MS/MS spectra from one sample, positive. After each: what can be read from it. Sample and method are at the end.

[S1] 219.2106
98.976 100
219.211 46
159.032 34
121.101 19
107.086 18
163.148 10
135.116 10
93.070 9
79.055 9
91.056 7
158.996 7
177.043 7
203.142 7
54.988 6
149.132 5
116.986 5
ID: Ion formula probably C16H27+. Some main peaks are unassigned, so the spectrum may be mixed. RT = 11.0 min

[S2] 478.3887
88.113 100 C5H14N+
478.388 38 C29H52NO4+ precursor
88.076 20 C4H10NO+
ID: Ion formula probably C29H52NO4+. Estimated probability 0.85. RT = 11.7 min

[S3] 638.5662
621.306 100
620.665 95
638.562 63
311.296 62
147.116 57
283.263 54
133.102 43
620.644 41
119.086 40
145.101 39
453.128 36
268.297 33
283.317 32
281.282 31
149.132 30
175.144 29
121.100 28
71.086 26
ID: Small ions: 145.101 C11H13+, 133.102 C10H13+, 119.086 C9H11+, 71.086 C5H11+. RT = 9.3 min

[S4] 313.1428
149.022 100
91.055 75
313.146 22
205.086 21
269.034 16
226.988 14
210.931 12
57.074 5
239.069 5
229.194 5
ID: Tentative formulas, best first: C19H21O4+, score 0.81. If right, neutral C19H20O4, [M+H]+. Under C19H21O4+: main product ions: 239.069 C15H11O3+, 205.086 C12H13O3+, 149.022 C8H5O3+, 91.055 C7H7+. RT = 11.2 min

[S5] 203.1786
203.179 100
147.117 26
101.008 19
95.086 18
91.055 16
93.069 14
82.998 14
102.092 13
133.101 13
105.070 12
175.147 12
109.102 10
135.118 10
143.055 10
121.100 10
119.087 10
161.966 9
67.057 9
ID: The ion is C15H23+. RT = 10.5 min

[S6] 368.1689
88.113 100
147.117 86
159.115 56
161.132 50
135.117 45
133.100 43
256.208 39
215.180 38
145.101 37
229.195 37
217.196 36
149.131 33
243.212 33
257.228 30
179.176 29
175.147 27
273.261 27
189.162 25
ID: Small ions: 161.132 C12H17+, 147.117 C11H15+, 145.101 C11H13+, 135.117 C10H15+, 88.113 C5H14N+. RT = 10.8 min

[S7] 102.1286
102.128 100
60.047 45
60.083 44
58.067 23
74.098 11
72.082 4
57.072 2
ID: Ion formula probably C6H16N+. Some main peaks are unassigned, so the spectrum may be mixed. RT = 9.6 min

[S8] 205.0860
149.023 100 C8H5O3+ loss of C4H8
163.967 15
121.028 12 C7H5O2+ loss of C5H8O
169.965 5
119.979 4
ID: Likely Monobutyl phthalate, CCCCOC(=O)c1ccccc1C(=O)O or a close isomer (C12H14O4, [M+H-H2O]+). Likely class: Benzene and substituted derivatives. Estimated probability 0.83. RT = 11.6 min.
Chance of each structure for C12H14O4 [M+H-H2O]+: Monobutyl phthalate, CCCCOC(=O)c1ccccc1C(=O)O, p=0.40; other, p=0.60

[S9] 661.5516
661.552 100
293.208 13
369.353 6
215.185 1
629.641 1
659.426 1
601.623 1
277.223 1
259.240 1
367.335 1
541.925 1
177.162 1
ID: Tentative formulas, best first: C40H73N2O5+, score 0.19. RT = 10.3 min

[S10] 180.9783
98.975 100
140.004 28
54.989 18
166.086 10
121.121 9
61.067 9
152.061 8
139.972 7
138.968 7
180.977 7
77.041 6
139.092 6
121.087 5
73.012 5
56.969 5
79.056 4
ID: Likely inorganic or metal-containing ion. Estimated probability 0.80. RT = 9.9 min

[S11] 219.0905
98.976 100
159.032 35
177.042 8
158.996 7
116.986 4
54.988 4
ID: Likely metal adduct ion. Estimated probability 0.71. RT = 9.5 min

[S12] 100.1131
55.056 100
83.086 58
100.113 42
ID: Losses from the precursor: NH3 to 83.086, C2H7N to 55.056. Small ions: 83.086 C6H11+. RT = 9.7 min

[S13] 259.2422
259.242 100 C19H31+ precursor
147.117 18 C11H15+ loss of C8H16
98.976 16
119.086 16 C9H11+ loss of C10H20
133.101 15 C10H13+ loss of C9H18
105.070 14 C8H9+ loss of C11H22
161.133 10 C12H17+ loss of C7H14
203.180 7 C15H23+ loss of C4H8
140.001 7
121.102 7 C9H13+ loss of C10H18
91.055 6 C7H7+ loss of C12H24
95.089 6
107.086 5 C8H11+ loss of C11H20
93.072 5
81.071 5 C6H9+ loss of C13H22
109.102 5
79.057 4
159.032 4
ID: Ion formula probably C19H31+. Estimated probability 0.65. RT = 11.0 min.
Chance of each structure for C19H32O [M+H-H2O]+: CCCC=CCC=CCC=CC=CC(O)CCCCC (in silico), p=0.07; CCC=CCC=CC=CC(O)CC=CCCCCCC (in silico), p=0.04; CCCC=CCC=CC=CC(O)CC=CCCCCC (in silico), p=0.03; other, p=0.86

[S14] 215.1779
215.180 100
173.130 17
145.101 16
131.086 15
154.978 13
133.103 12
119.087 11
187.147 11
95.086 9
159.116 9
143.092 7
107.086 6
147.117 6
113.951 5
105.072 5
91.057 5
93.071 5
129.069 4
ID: Ion formula probably C16H23+. This spectrum alone may not be enough to confirm it. RT = 10.7 min

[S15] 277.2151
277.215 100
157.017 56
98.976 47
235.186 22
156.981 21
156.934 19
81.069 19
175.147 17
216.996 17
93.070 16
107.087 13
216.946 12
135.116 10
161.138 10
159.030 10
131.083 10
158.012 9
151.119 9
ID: The ion is C18H29O2+. A better scan would help confirm this. Some main peaks are unassigned, so the spectrum may be mixed. RT = 9.4 min

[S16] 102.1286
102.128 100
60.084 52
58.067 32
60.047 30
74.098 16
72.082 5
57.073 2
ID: Ion formula probably C6H16N+. RT = 11.4 min

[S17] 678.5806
369.351 100 C27H45+
678.580 46 C45H76NO3+ precursor
661.554 35 C45H73O3+ loss of NH3
367.337 14 C27H43+
287.270 7
580.538 6
135.114 4
ID: Tentatively the lipid CE 18:4;O (C45H72O3, [M+NH4]+). Estimated probability 0.74. RT = 10.3 min

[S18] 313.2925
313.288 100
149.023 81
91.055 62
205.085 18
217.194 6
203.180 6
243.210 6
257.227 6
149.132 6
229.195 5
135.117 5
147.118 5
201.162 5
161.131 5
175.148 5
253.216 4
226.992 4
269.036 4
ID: Small ions: 91.055 C7H7+. Possible markers: 91.055 (benzyl or tropylium). RT = 11.0 min

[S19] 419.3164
149.023 100 C8H5O3+
419.314 76 C26H43O4+ precursor
275.163 26 C17H23O3+ loss of C9H20O
358.951 22
127.148 16 C9H19+
71.086 14 C5H11+
293.173 12
85.103 11
57.072 9
232.966 6
167.032 5
128.952 4
ID: Ion formula probably C26H43O4+. This spectrum alone may not be enough to confirm it. Estimated probability 0.58. RT = 11.9 min

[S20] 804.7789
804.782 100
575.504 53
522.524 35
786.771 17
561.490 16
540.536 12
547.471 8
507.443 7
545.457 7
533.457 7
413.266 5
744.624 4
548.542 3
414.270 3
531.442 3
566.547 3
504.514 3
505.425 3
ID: Ion formula probably C52H102NO4+. RT = 9.8 min

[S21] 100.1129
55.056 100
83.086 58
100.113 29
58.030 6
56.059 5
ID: The ion is C6H14N+. RT = 11.6 min

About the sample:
Source: Ovis aries
Study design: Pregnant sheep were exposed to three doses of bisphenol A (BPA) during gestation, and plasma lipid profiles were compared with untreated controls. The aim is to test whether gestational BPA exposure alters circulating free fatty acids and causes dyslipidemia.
Dose: none
Material: plasma
Treatment: untreated control
Study: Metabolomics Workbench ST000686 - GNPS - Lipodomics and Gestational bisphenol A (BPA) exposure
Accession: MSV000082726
